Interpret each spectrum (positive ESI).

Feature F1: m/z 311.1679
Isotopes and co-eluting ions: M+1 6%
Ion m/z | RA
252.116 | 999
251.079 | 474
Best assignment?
Ion formula probably C16H24NO5+. What was isolated is the M+1 isotope of that ion. RT 19.4 min. Energy setting: 35.

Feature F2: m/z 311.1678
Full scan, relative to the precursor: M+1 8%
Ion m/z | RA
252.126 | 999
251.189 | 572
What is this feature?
Ion formula probably C16H24NO5+. What was isolated is the M+1 isotope of that ion. RT 19.5 min. Energy setting: 35.

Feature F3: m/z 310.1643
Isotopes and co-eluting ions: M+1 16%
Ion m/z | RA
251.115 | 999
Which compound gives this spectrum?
[M]+ of C16H24NO5; best candidate, uncertain: Sinapine, COc1cc(C=CC(=O)OCC[N+](C)(C)C)cc(OC)c1O. A better scan would help confirm this. RT 19.5 min. Energy setting: 35.
Structure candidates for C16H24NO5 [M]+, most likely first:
- Sinapine, COc1cc(C=CC(=O)OCC[N+](C)(C)C)cc(OC)c1O: 0.56
- COc1cc(C=CC(=O)OCC[N+](C)(C)C)c(OC)cc1O: 0.15
- not listed: 0.29

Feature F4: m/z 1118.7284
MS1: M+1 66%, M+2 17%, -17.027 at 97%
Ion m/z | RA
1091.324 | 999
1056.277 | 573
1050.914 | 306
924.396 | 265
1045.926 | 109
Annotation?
Ion formula probably C60H96N9O11+. This ion alone may not settle the call. Some main peaks are unassigned, so the spectrum may be mixed. RT 19.5 min. Energy setting: 35.

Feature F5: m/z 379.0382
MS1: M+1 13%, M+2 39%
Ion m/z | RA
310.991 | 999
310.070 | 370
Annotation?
Reads as inorganic or metal-containing ion. A better scan would help confirm this. RT 19.8 min. Energy setting: 35.

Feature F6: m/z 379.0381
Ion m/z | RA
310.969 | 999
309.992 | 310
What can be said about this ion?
Reads as inorganic or metal-containing ion. A better scan would help confirm this. RT 19.8 min. Energy setting: 35.

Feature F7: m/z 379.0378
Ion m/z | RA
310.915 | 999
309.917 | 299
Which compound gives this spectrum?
Reads as inorganic or metal-containing ion. A better scan would help confirm this. RT 19.9 min. Energy setting: 35.

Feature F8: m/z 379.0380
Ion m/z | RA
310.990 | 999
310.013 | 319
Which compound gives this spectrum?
Reads as inorganic or metal-containing ion. A better scan would help confirm this. RT 19.9 min. Energy setting: 35.

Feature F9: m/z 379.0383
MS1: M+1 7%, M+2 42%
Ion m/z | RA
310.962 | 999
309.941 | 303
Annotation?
Reads as inorganic or metal-containing ion. A better scan would help confirm this. RT 19.9 min. Energy setting: 35.

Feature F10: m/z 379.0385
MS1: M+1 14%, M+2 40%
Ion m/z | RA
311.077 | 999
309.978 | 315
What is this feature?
Reads as inorganic or metal-containing ion. A better scan would help confirm this. RT 20.0 min. Energy setting: 35.

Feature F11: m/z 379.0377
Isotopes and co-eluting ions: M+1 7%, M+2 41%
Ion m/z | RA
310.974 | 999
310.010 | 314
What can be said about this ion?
Reads as inorganic or metal-containing ion. A better scan would help confirm this. RT 20.0 min. Energy setting: 35.

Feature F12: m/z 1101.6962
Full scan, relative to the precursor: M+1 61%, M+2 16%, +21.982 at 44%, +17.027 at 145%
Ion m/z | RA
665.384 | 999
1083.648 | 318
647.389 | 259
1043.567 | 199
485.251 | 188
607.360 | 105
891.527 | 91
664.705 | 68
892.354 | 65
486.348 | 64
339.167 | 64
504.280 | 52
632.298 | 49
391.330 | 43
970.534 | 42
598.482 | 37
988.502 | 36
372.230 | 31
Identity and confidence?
Tentatively Aureobasidin A, CCC(C)C1NC(=O)C2CCCN2C(=O)C(Cc2ccccc2)N(C)C(=O)C(Cc2ccccc2)NC(=O)C(C(C)C)N(C)C(=O)C(C(C)CC)OC(=O)C(C(C)(C)O)N(C)C(=O)C(CC(C)C)NC(=O)C(C(C)C)N(C)C1=O or a related isomer (C60H92N8O11, [M+H]+). Class: Peptidomimetics. RT 20.0 min. Energy setting: 35.
Structure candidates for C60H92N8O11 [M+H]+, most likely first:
- Aureobasidin A, CCC(C)C1NC(=O)C2CCCN2C(=O)C(Cc2ccccc2)N(C)C(=O)C(Cc2ccccc2)NC(=O)C(C(C)C)N(C)C(=O)C(C(C)CC)OC(=O)C(C(C)(C)O)N(C)C(=O)C(CC(C)C)NC(=O)C(C(C)C)N(C)C1=O: 0.56
- CCC(C)C1OC(=O)C(C(C)(C)O)N(C)C(=O)C(CC(C)C)NC(=O)C(C(C)C)N(C)C(=O)C(CC(C)C)NC(=O)C2CCCN2C(=O)C(Cc2ccccc2)N(C)C(=O)C(Cc2ccccc2)NC(=O)C(C(C)C)N(C)C1=O: 0.11
- CCC(C)C1NC(=O)C2CCCN2C(=O)C(Cc2ccccc2)N(C)C(=O)C(Cc2ccccc2)NC(=O)C(C(C)C)N(C)C(=O)C(C(C)CC)OC(=O)C(C(O)CC)N(C)C(=O)C(CC(C)C)NC(=O)C(C(C)C)N(C)C1=O: 0.06
- CCC(C)C1N=C(O)C2CCCN2C(=O)C(C(O)c2ccccc2)N(C)C(=O)C(Cc2ccccc2)N=C(O)C(C(C)C)N(C)C(=O)C(C(C)CC)OC(=O)C(C(C)C)N(C)C(=O)C(CC(C)C)N=C(O)C(C(C)C)N(C)C1=O: 0.04
- not listed: 0.23

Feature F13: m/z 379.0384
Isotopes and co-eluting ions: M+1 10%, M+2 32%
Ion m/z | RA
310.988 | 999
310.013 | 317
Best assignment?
Reads as inorganic or metal-containing ion. A better scan would help confirm this. RT 20.0 min. Energy setting: 35.

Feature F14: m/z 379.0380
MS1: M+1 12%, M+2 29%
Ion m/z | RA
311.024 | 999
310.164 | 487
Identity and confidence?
Reads as inorganic or metal-containing ion. A better scan would help confirm this. RT 20.1 min. Energy setting: 35.

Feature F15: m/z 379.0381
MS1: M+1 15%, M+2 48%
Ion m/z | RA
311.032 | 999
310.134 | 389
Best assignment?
Reads as inorganic or metal-containing ion. A better scan would help confirm this. RT 20.1 min. Energy setting: 35.

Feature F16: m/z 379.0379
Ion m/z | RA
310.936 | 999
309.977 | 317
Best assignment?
Reads as inorganic or metal-containing ion. A better scan would help confirm this. RT 20.1 min. Energy setting: 35.

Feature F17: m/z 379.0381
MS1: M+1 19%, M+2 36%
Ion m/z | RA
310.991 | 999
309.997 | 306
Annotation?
Reads as inorganic or metal-containing ion. A better scan would help confirm this. RT 20.2 min. Energy setting: 35.

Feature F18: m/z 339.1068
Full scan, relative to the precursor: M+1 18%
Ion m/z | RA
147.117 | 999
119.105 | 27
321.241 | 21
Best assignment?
Reads as siloxane background ion. A better scan would help confirm this. RT 20.2 min. Energy setting: 35.

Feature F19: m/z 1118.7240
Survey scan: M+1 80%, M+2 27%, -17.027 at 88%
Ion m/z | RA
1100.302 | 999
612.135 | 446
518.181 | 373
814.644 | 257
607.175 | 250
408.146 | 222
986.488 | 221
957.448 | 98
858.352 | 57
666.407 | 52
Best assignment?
Ion formula probably C60H96N9O11+. This ion alone may not settle the call. Some main peaks are unassigned, so the spectrum may be mixed. RT 20.3 min. Energy setting: 35.

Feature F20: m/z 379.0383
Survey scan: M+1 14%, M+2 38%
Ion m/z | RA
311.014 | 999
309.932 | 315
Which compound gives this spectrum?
Reads as inorganic or metal-containing ion. A better scan would help confirm this. RT 20.3 min. Energy setting: 35.

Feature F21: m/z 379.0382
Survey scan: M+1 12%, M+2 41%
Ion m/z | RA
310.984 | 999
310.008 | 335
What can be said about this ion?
Reads as inorganic or metal-containing ion. A better scan would help confirm this. RT 20.3 min. Energy setting: 35.

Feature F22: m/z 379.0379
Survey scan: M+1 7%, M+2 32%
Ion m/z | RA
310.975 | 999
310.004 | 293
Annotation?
Reads as inorganic or metal-containing ion. A better scan would help confirm this. RT 20.4 min. Energy setting: 35.

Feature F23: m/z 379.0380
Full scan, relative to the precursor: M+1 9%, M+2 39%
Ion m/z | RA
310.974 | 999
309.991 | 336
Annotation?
Reads as inorganic or metal-containing ion. A better scan would help confirm this. RT 20.4 min. Energy setting: 35.

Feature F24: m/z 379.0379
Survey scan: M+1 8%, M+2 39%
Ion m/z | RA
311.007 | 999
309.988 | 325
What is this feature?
Reads as inorganic or metal-containing ion. A better scan would help confirm this. RT 20.4 min. Energy setting: 35.

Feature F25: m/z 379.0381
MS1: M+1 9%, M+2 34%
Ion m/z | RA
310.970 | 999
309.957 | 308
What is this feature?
Reads as inorganic or metal-containing ion. A better scan would help confirm this. RT 20.7 min. Energy setting: 35.

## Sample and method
Source given for the study: Brassica oleracea var. capitata
Mass spectrometer: LTQ-FT (Thermo Fisher Scientific)
Sample: tissue: leaf; organism: Brassica oleracea var. capitata; cultivar: Satsuki Jouou
Study: Comparison of leaf metabolites among cabbage varieties
